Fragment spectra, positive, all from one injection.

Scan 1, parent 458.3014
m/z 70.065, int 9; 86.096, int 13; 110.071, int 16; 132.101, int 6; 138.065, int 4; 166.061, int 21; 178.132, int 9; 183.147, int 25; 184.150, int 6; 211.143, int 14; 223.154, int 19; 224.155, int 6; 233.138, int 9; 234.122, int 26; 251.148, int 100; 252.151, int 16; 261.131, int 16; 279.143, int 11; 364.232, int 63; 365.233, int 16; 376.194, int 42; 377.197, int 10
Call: Low-mass fragments fit 86.096 C5H12N+, 70.065 C4H8N+. RT 274 s.

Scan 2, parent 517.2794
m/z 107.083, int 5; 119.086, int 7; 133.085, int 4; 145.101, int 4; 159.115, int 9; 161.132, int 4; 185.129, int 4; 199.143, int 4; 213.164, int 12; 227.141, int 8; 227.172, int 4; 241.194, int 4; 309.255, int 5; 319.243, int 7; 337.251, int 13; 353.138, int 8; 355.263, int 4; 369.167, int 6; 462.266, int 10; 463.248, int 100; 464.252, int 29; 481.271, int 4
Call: Tentatively CC(CCC(=O)OCCS(=O)(=O)O)C1CCC2C3C(O)CC4CC(O)CCC4(C)C3CC(O)C12C (C26H44O8S, [M+H]+). Class: Steroids and steroid derivatives. RT 284 s.
Chance of each structure for C26H44O8S [M+H]+: CC(CCC(=O)OCCS(=O)(=O)O)C1CCC2C3C(O)CC4CC(O)CCC4(C)C3CC(O)C12C 0.61; something else 0.39
Annotated peaks: m/z 119.086 C9H11+; m/z 159.115 C12H15+; m/z 161.132 C12H17+; m/z 227.141 C16H19O+; m/z 241.194 C18H25+; m/z 309.255 C23H33+; m/z 463.248 C26H39O5S+ loss of 3 H2O

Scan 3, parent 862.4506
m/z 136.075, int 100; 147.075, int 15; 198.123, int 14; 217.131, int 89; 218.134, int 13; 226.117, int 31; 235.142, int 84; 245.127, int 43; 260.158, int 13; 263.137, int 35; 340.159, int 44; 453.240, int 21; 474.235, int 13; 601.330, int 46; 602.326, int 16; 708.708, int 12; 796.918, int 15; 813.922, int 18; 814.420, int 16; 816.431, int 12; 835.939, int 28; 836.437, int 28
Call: Unassigned. RT 278 s.

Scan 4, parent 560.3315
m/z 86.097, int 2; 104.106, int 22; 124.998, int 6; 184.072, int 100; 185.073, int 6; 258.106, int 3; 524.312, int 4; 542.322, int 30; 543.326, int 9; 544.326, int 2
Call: Ion C28H51NO8P+, likely [M+H]+ of C28H50NO8P; structure open. Class: Glycerophospholipids. RT 328 s.
Annotated peaks: m/z 104.106 C5H14NO+; m/z 124.998 C2H6O4P+; m/z 184.072 C5H15NO4P+; m/z 542.322 C28H49NO7P+ loss of H2O

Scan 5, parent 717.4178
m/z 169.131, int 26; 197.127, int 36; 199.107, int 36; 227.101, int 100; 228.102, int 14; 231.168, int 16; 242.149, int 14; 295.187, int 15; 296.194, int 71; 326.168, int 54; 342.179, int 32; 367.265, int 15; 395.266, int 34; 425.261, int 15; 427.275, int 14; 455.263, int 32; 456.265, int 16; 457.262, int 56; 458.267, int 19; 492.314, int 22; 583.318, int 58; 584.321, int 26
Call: Unknown. RT 277 s.

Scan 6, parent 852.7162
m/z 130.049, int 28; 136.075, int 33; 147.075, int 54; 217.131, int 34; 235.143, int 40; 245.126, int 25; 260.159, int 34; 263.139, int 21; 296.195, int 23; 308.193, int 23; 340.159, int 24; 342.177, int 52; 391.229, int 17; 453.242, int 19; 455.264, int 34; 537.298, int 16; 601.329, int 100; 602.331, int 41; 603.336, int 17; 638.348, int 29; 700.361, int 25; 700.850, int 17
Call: Unassigned. RT 278 s.

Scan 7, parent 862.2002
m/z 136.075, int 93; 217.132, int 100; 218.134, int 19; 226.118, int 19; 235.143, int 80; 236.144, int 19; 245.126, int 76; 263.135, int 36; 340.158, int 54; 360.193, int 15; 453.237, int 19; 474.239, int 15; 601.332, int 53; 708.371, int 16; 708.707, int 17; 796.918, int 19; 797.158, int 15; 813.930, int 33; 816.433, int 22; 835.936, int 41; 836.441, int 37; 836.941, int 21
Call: Unassigned. RT 279 s.

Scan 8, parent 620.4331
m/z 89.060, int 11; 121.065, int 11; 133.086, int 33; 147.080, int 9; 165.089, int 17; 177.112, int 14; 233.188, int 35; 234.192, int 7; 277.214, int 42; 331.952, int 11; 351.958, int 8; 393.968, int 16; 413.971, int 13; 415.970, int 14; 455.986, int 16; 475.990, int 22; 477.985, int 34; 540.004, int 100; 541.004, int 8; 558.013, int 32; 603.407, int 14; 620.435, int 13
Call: Ion C32H62NO10+, likely [M+NH4]+ of C32H58O10; structure open. Much of the strong signal is not assigned to this ion. RT 405 s.

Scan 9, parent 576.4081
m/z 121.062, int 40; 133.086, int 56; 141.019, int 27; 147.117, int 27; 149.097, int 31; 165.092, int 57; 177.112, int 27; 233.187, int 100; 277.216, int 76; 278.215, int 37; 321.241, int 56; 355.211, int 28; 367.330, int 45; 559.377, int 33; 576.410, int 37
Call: Ion formula probably C30H58NO9+. This spectrum alone may not be enough to confirm it. RT 406 s.
Chance of each structure for C30H54O9 [M+NH4]+: Anapoe-X-114, CC(C)(C)CC(C)(C)c1ccc(OCCOCCOCCOCCOCCOCCOCCOCCO)cc1 0.28; CCCCCCCCc1ccc(OCCOCCOCCOCCOCCOCCOCCOCCO)cc1 0.19; something else 0.53
Annotated peaks: m/z 133.086 C6H13O3+; m/z 141.019 C6H5O4+; m/z 147.117 C11H15+; m/z 149.097 C10H13O+; m/z 177.112 C8H17O4+; m/z 233.187 C16H25O+; m/z 277.216 C18H29O2+; m/z 367.330 C27H43+; m/z 559.377 C30H55O9+ loss of NH3; m/z 576.410 precursor

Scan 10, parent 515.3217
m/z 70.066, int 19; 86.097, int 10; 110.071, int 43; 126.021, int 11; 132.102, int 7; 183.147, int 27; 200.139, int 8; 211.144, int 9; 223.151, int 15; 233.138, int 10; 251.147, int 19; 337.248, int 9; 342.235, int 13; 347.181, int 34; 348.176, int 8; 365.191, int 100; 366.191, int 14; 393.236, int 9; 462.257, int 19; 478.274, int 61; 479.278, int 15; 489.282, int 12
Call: Low-mass fragments fit 86.097 C5H12N+, 70.066 C4H8N+. RT 273 s.

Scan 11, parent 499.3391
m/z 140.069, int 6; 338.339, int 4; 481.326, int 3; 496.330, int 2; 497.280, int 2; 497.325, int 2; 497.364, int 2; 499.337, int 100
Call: Ion formula probably C29H48NaO5+. This scan alone may not settle the call. RT 486 s.

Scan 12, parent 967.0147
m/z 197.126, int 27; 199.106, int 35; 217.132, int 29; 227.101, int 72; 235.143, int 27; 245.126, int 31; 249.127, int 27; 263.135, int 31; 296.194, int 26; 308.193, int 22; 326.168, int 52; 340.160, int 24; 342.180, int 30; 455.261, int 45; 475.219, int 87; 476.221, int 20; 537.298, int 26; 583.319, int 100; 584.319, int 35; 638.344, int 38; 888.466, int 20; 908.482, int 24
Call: No annotation. RT 286 s.

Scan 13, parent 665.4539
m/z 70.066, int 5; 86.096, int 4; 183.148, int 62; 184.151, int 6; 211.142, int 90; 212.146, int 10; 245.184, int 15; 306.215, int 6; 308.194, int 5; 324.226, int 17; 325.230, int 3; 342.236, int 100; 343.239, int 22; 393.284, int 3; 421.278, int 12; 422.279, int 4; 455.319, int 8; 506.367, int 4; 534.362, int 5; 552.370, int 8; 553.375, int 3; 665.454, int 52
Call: Ion C34H61N6O7+, likely [M+H]+ of C34H60N6O7; structure open. Class: Carboxylic acids and derivatives. RT 267 s.
Annotated peaks: m/z 70.066 C4H8N+; m/z 86.096 C5H12N+; m/z 183.148 C10H19N2O+; m/z 211.142 C11H19N2O2+; m/z 245.184 C12H25N2O3+; m/z 324.226 C17H30N3O3+; m/z 552.370 C28H50N5O6+ loss of C6H11NO; m/z 665.454 precursor

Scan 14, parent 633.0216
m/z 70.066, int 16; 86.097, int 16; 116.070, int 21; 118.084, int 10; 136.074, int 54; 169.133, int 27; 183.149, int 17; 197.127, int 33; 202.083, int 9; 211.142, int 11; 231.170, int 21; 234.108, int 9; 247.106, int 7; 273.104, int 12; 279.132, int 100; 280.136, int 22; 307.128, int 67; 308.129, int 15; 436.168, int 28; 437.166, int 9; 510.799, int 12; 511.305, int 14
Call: Low-mass fragments fit 116.070 C5H10NO2+, 86.097 C5H12N+, 70.066 C4H8N+. RT 275 s.

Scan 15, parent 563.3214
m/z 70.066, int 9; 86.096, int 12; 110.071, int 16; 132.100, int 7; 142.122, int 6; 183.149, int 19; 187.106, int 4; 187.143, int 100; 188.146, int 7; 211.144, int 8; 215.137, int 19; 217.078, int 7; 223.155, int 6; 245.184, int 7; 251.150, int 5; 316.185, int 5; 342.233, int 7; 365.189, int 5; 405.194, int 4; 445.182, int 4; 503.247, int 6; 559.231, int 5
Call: Low-mass fragments fit 86.096 C5H12N+, 70.066 C4H8N+. RT 281 s.

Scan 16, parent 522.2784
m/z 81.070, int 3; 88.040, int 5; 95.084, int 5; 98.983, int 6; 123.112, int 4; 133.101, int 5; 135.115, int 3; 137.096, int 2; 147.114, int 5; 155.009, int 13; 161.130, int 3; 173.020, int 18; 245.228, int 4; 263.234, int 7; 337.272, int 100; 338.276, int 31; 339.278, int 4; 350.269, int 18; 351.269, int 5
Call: Likely the lipid LPS 18:2 (C24H44NO9P, [M+H]+). RT 370 s.
Annotated peaks: m/z 88.040 C3H6NO2+; m/z 95.084 C7H11+; m/z 98.983 H4O4P+; m/z 133.101 C10H13+; m/z 155.009 C3H8O5P+; m/z 173.020 C3H10O6P+; m/z 263.234 C18H31O+; m/z 337.272 C21H37O3+ loss of C3H8NO6P; m/z 350.269 C21H36NO3+ loss of C3H9O6P; m/z 351.269 C18H39O6+ loss of C6H6NO3P

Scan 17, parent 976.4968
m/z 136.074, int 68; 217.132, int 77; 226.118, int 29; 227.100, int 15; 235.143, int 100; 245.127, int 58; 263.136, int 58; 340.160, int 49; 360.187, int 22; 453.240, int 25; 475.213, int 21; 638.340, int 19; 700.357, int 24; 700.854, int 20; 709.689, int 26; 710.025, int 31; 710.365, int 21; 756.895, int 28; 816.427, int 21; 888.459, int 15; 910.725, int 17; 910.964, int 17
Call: Not annotated. RT 287 s.

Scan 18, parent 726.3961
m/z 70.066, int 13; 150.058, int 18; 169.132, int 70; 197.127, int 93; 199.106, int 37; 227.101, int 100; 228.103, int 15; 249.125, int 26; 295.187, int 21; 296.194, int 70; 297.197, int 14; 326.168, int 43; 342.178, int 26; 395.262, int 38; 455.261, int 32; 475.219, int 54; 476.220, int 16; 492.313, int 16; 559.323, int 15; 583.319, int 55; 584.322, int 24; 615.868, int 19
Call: Low-mass fragments fit 70.066 C4H8N+. RT 270 s.

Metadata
Organism: Mus musculus
MS platform: impact
Method: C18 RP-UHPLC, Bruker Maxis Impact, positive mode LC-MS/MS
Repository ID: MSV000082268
